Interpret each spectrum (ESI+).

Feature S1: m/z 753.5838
67.0552; 88 (C5H7+) / 69.0707; 93 (C5H9+) / 71.0864; 78 (C5H11+) / 81.0707; 76 (C6H9+) / 83.0864; 86 (C6H11+) / 86.0971; 438 (C5H12N+) / 88.1128; 999 (C5H14N+) / 89.1160; 96 / 91.9282; 88 / 91.9336; 91 / 104.1077; 59 (C5H14NO+) / 121.1014; 55 (C9H13+) / 146.9823; 430 (C2H5NaO4P+) / 184.0744; 66 / 363.2854; 62 / 537.5202; 61 / 570.5297; 512 / 571.5260; 179 / 611.5393; 61 / 612.5417; 273 (C40H70NO3+) / 694.5112; 305 / 753.5861; 689 (C41H83N2NaO6P+ (precursor))
Assignment: Likely formula C41H83N2O6P ([M+Na]+, ion C41H83N2NaO6P+). RT = 780 s

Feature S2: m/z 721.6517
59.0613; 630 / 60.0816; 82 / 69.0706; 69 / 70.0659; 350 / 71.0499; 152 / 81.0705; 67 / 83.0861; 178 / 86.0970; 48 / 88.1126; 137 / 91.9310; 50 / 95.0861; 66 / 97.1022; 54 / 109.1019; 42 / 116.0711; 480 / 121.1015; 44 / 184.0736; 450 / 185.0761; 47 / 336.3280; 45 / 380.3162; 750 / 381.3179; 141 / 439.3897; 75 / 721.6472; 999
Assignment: Fragments with one fitting formula: 121.1015 C9H13+, 116.0711 C5H10NO2+, 109.1019 C8H13+, 97.1022 C7H13+, 95.0861 C7H11+, 88.1126 C5H14N+, 86.0970 C5H12N+, 83.0861 C6H11+, 81.0705 C6H9+, 70.0659 C4H8N+, 69.0706 C5H9+, 60.0816 C3H10N+, 59.0613 C2H7N2+. RT = 776 s

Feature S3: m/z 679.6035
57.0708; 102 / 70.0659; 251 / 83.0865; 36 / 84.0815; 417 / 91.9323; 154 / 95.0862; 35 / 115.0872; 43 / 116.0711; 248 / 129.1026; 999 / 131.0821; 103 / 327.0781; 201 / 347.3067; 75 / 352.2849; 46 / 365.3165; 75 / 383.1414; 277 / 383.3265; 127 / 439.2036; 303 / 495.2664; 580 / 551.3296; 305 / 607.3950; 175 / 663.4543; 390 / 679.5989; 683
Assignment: Best ion formula, uncertain: C41H79N2O5+. This scan alone may not settle the call. RT = 780 s

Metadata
Organism or sample type: Homo sapiens
MS platform: Q-Exactive
Preparation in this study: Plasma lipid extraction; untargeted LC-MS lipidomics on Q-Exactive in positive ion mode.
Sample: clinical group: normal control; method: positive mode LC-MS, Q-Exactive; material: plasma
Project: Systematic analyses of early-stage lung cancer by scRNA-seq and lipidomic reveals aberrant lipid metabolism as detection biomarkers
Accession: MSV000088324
